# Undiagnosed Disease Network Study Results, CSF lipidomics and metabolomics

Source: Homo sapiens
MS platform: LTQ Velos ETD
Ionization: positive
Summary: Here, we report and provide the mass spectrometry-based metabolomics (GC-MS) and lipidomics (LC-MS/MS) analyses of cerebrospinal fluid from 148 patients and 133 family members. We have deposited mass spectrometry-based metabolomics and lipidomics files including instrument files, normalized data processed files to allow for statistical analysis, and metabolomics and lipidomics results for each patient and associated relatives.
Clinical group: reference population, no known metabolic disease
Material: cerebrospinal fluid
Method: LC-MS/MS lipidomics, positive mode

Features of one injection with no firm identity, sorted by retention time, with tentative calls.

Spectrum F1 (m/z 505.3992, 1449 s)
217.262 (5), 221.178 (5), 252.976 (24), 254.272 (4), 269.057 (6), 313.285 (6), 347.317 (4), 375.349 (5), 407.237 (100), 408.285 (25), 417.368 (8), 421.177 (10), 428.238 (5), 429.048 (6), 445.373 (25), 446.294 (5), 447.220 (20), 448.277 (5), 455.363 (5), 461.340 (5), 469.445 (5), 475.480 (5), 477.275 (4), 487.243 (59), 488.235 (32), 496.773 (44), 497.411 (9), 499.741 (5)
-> Ion formula probably C30H53N2O4+. A better scan would help confirm this. Some main peaks are unassigned, so the spectrum may be mixed.

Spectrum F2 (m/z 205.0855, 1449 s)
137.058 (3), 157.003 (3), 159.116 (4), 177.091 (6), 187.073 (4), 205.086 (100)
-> C12H13O3+; most likely C12H12O3 as [M+H]+. No structure assigned.

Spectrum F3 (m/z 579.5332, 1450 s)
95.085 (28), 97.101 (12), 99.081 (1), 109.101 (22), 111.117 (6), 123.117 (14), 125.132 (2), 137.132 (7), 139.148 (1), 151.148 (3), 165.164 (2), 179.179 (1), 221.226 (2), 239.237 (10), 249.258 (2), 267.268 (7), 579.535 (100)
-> Ion formula probably C37H71O4+.
Peak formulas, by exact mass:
579.535 = C37H71O4+ precursor
267.268 = C18H35O+
249.258 = C18H33+
239.237 = C16H31O+
221.226 = C16H29+
165.164 = C12H21+
151.148 = C11H19+
137.132 = C10H17+
125.132 = C9H17+
123.117 = C9H15+
111.117 = C8H15+
109.101 = C8H13+
97.101 = C7H13+
95.085 = C7H11+

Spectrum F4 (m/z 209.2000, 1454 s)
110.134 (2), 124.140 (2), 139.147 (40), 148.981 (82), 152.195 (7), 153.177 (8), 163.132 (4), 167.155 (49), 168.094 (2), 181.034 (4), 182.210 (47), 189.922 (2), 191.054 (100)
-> Ion formula probably C13H25N2+. A better scan would help confirm this. Some main peaks are unassigned, so the spectrum may be mixed.

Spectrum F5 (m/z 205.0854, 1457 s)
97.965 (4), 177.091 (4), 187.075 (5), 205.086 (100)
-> C12H13O3+; most likely C12H12O3 as [M+H]+. No structure assigned. Estimated probability 0.79.
Structure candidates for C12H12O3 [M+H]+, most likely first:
5-hydroxy-2,2-dimethylchromene-6-carbaldehyde, CC1(C)C=Cc2c(ccc(C=O)c2O)O1 0.10
trispiro[2.1.25.1.29.13]dodecane-4,8,12-trione, O=C1C2(CC2)C(=O)C2(CC2)C(=O)C12CC2 0.04
1-(2-ethyl-5-hydroxy-1-benzofuran-4-yl)ethanone, CCc1cc2c(C(C)=O)c(O)ccc2o1 0.04
6-methoxy-1-oxo-3,4-dihydro-2H-naphthalene-2-carbaldehyde, COc1ccc2c(c1)CCC(C=O)C2=O 0.03
not listed 0.79
Peak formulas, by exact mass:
205.086 = C12H13O3+ precursor
187.075 = C12H11O2+
177.091 = C11H13O2+

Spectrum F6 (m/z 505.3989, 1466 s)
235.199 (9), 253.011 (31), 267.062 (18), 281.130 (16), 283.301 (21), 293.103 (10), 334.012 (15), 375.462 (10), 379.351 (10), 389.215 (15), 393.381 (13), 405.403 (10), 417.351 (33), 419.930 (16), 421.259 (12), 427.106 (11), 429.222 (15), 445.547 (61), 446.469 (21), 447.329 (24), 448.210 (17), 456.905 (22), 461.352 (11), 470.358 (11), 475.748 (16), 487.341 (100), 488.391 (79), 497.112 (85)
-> Ion formula probably C30H53N2O4+. A better scan would help confirm this.

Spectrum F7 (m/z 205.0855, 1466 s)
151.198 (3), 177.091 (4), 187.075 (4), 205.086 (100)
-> C12H13O3+; most likely C12H12O3 as [M+H]+. No structure assigned. Estimated probability 0.79.
Structure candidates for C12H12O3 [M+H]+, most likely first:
5-hydroxy-2,2-dimethylchromene-6-carbaldehyde, CC1(C)C=Cc2c(ccc(C=O)c2O)O1 0.10
O=CC1C=CC=C2CCC3(OC3C=O)C21 0.05
6-methoxy-1-oxo-3,4-dihydro-2H-naphthalene-2-carbaldehyde, COc1ccc2c(c1)CCC(C=O)C2=O 0.03
not listed 0.82
Peak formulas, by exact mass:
205.086 = C12H13O3+ precursor
187.075 = C12H11O2+
177.091 = C11H13O2+

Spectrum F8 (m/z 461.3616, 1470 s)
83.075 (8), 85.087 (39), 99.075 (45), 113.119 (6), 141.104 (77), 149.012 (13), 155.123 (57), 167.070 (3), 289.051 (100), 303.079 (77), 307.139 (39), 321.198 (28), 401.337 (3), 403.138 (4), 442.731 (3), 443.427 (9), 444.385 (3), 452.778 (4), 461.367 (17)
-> Composition C29H49O4+; not identified further. A better scan would help confirm this. Some main peaks are unassigned, so the spectrum may be mixed.

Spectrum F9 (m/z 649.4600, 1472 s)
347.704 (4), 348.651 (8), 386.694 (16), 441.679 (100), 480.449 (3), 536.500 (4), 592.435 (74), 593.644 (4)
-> Ion formula probably C42H64O3P+. The selected precursor is its M+2 isotope peak.

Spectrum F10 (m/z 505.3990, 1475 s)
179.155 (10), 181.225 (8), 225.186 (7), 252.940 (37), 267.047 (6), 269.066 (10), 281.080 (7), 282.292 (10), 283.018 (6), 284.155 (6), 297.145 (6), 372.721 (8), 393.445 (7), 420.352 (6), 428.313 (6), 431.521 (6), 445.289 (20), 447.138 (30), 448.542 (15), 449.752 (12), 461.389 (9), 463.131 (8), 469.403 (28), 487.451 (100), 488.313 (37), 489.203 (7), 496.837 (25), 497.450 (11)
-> Ion formula probably C30H53N2O4+. A better scan would help confirm this.

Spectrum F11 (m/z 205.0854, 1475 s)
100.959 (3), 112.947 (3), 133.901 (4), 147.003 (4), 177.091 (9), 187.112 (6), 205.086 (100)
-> Composition C12H13O3+; not identified further. A better scan would help confirm this.

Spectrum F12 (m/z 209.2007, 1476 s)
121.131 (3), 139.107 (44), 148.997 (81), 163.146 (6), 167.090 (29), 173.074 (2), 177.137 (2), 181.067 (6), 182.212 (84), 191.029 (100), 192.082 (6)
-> Composition C13H25N2+; not identified further. A better scan would help confirm this. Some main peaks are unassigned, so the spectrum may be mixed.

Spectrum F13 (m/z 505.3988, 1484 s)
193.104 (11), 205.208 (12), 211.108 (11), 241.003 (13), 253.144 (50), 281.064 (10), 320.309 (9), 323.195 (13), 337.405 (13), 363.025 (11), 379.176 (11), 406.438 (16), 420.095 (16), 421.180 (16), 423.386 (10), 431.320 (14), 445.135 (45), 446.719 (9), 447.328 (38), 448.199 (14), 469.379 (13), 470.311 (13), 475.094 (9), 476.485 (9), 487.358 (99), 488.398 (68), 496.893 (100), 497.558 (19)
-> Ion formula probably C30H53N2O4+. A better scan would help confirm this.

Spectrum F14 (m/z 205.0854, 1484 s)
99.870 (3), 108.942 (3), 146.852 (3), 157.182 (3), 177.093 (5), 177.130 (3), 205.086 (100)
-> Ion formula probably C12H13O3+. A better scan would help confirm this.

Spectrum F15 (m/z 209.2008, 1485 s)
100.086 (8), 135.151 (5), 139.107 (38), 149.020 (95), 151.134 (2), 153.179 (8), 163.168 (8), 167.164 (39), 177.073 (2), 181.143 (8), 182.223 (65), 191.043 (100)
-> Ion formula probably C13H25N2+. A better scan would help confirm this. Some main peaks are unassigned, so the spectrum may be mixed.

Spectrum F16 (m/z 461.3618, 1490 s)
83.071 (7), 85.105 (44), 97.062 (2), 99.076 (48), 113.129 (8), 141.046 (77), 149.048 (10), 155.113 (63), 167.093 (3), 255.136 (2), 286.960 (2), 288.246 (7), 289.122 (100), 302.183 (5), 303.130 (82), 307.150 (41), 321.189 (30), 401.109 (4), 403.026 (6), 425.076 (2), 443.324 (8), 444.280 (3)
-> Composition C29H49O4+; not identified further. A better scan would help confirm this. Some main peaks are unassigned, so the spectrum may be mixed.

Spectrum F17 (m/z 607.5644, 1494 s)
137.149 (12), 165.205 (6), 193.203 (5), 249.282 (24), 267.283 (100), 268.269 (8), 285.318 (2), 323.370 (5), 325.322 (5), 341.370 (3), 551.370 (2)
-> Composition C39H75O4+; not identified further. A better scan would help confirm this.

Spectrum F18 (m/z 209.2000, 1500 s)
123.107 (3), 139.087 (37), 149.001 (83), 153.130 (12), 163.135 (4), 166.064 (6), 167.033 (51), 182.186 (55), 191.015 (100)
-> Ion formula probably C13H25N2+. A better scan would help confirm this. Some main peaks are unassigned, so the spectrum may be mixed.

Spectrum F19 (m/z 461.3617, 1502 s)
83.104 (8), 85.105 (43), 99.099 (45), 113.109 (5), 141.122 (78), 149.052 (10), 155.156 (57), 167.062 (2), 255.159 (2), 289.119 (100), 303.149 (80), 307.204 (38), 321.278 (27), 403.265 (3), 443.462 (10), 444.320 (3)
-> Composition C29H49O4+; not identified further. A better scan would help confirm this. Some main peaks are unassigned, so the spectrum may be mixed.
